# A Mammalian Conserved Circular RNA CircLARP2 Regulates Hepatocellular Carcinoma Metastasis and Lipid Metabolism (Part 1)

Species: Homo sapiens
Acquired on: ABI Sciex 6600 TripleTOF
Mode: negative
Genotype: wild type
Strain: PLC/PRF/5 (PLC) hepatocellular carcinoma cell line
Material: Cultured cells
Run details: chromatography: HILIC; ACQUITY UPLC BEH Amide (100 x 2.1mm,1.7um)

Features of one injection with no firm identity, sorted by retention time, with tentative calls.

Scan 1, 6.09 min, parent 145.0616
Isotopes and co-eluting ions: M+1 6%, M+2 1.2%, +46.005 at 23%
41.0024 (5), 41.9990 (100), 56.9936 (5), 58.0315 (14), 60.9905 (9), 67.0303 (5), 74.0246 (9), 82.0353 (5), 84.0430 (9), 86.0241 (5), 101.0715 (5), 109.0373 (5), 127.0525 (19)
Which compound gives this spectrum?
Likely Glutamine, NC(=O)CCC(N)C(=O)O (C5H10N2O3, [M-H]-). Class: Carboxylic acids and derivatives.
Peak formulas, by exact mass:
  m/z 101.0715 C4H9N2O-
  m/z 86.0241 C3H4NO2-
  m/z 74.0246 C2H4NO2- glycinate
  m/z 67.0303 C3H3N2-
  m/z 41.9990 CNO- cyanate
  m/z 41.0024 C2HO-
Structure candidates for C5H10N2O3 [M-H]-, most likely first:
  78% Glutamine, NC(=O)CCC(N)C(=O)O
  22% not listed

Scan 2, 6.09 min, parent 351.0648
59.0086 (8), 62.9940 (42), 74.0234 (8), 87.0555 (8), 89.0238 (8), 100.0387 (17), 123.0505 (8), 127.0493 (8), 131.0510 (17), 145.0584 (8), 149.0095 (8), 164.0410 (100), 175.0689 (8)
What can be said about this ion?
By mass alone: 89.0238 C3H5O3-, 87.0555 C3H7N2O-, 74.0234 C2H4NO2-.

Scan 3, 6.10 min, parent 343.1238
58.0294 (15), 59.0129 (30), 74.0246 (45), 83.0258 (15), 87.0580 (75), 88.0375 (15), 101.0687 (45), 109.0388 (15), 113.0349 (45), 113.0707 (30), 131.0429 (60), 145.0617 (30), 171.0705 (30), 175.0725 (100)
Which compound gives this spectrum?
By mass alone: 113.0349 C4H5N2O2-, 83.0258 C3H3N2O-, 74.0246 C2H4NO2-, 59.0129 C2H3O2-, 58.0294 C2H4NO-. Often a marker: 74.0246 (glycinate); isomers are possible.

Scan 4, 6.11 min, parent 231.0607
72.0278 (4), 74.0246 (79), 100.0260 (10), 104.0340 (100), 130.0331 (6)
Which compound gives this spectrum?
Candidate ion formulas, none certain: C8H11N2O6- (score 0.17, explains 61%). By mass alone: 104.0340 C3H6NO3-, 74.0246 C2H4NO2-. Often a marker: 74.0246 (glycinate); isomers are possible.

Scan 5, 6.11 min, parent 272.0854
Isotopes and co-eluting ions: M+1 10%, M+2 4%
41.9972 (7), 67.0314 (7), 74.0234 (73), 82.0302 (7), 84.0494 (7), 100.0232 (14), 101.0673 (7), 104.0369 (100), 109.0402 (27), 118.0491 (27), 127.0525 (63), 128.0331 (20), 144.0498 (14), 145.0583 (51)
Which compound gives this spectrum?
By mass alone: 109.0402 C5H5N2O-, 82.0302 C4H4NO-, 74.0234 C2H4NO2-. Often a marker: 74.0234 (glycinate); isomers are possible.

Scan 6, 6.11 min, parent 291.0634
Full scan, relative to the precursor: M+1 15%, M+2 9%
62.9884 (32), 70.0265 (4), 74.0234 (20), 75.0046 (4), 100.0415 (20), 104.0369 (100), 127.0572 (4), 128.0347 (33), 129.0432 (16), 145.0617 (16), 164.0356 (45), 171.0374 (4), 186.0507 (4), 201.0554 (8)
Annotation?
By mass alone: 128.0347 C5H6NO3-, 100.0415 C4H6NO2-, 74.0234 C2H4NO2-. Often a marker: 74.0234 (glycinate); isomers are possible.

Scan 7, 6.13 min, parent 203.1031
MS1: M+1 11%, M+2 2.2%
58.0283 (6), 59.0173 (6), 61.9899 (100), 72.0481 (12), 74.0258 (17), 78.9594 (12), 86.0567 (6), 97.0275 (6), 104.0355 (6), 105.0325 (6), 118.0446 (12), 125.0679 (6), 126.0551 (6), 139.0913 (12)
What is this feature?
Ion formula C8H15N2O4-; adduct and structure open. A better scan would help confirm this. Some main peaks are unassigned, so the spectrum may be mixed.

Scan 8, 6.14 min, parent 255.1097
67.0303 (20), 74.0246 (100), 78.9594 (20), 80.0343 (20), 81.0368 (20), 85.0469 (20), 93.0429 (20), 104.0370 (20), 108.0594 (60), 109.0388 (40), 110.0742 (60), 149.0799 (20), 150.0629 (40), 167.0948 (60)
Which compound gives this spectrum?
Ion formula probably C10H15N4O4-. Class: Carboxylic acids and derivatives. The spectrum may be mixed.
Peak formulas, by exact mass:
  m/z 80.0343 CH6NO3-
  m/z 74.0246 C2H4NO2-
  m/z 67.0303 C3H3N2-
Structure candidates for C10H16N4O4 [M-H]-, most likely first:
  24% Histidylthreonine, CC(O)C(NC(=O)C(N)Cc1c[nH]cn1)C(=O)O
  17% Thr-His, CC(O)C(N)C(=O)NC(Cc1cnc[nH]1)C(=O)O
  59% not listed

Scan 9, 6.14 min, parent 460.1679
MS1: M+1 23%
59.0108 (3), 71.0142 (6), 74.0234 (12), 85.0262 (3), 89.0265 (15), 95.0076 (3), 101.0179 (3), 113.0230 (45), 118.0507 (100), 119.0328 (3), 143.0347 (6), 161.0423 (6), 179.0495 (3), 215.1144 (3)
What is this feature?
By mass alone: 118.0507 C4H8NO3-, 74.0234 C2H4NO2-, 71.0142 C3H3O2-.

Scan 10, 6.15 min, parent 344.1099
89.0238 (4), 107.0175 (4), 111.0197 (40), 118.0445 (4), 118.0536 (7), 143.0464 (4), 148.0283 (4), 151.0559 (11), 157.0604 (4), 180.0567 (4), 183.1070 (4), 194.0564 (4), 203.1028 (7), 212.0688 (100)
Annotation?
Ion formula probably C13H18N3O8-.
Peak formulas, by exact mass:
  m/z 203.1028 C8H15N2O4-
  m/z 151.0559 C12H7-
  m/z 111.0197 C4H3N2O2-

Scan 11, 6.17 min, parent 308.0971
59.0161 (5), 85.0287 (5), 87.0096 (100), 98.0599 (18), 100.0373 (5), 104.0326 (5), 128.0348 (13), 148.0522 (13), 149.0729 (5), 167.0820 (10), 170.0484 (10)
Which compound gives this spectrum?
Likely N-acetylneuraminate, CC(=O)NC1C(O)CC(O)(C(=O)O)OC1C(O)C(O)CO (C11H19NO9, [M-H]-). Class: Organooxygen compounds.
Peak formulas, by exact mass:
  m/z 128.0348 C5H6NO3-
  m/z 98.0599 C5H8NO-
  m/z 87.0096 C3H3O3-
  m/z 85.0287 C4H5O2-
Structure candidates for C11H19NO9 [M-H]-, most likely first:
  76% N-acetylneuraminate, CC(=O)NC1C(O)CC(O)(C(=O)O)OC1C(O)C(O)CO
  8% Aceneuramic acid, CC(=O)NC(C(O)CC(=O)C(=O)O)C(O)C(O)C(O)CO
  16% not listed

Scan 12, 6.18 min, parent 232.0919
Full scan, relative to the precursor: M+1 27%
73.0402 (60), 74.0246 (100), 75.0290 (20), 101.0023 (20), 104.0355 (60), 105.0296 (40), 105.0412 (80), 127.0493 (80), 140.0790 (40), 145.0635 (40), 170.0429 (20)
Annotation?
By mass alone: 104.0355 C3H6NO3-, 74.0246 C2H4NO2-, 73.0402 C2H5N2O-. Often a marker: 74.0246 (glycinate); isomers are possible.

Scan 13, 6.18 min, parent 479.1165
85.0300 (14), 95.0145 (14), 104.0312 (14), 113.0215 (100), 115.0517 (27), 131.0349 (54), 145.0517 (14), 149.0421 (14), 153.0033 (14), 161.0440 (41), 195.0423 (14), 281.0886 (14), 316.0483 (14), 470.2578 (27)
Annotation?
Ion formula probably C16H28ClO14-. This ion alone may not settle the call.

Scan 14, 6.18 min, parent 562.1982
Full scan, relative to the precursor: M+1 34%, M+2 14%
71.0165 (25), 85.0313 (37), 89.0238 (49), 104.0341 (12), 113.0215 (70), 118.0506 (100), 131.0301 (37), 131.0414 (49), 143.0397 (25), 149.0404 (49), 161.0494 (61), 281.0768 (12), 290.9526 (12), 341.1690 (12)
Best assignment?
By mass alone: 118.0506 C4H8NO3-, 104.0341 C3H6NO3-, 89.0238 C3H5O3-. Often a marker: 89.0238 (lactate); isomers are possible.

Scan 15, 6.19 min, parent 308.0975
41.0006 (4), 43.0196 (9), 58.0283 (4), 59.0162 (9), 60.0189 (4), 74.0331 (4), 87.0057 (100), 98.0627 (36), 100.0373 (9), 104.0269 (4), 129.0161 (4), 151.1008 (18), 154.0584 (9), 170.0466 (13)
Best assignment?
Ion formula C11H18NO9-; adduct and structure open. Some main peaks are unassigned, so the spectrum may be mixed.
